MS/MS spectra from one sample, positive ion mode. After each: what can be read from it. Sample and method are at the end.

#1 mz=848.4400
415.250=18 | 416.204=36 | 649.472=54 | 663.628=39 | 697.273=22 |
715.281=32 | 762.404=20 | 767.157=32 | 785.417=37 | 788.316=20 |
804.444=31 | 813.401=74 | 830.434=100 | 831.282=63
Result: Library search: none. Formula: undetermined. Losses from the precursor: H2O to 830.434, H2O + NH3 to 813.401. It comes off at 10.0 min.

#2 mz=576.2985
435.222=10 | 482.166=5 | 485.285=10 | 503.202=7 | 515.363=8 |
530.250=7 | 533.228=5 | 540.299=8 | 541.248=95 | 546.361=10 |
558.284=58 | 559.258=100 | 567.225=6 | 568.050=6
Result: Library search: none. Formula candidates: C27H46NO12+ 0.13. It comes off at 9.5 min.

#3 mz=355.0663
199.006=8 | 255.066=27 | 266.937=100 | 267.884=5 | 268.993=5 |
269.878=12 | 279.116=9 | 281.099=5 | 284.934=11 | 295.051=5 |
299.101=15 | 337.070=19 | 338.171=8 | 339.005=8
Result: Likely siloxane background ion. This scan alone may not settle the call. It comes off at 0.1 min.

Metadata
Organism: Homo sapiens
Acquired on: LTQ Orbitrap Velos
Preparation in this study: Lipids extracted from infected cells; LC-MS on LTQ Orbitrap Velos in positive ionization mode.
Time: 12 h post-infection
Material: cells
Method: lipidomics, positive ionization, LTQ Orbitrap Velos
Dose: MOI 5
Treatment: mock infection
Strain: 2B4
Data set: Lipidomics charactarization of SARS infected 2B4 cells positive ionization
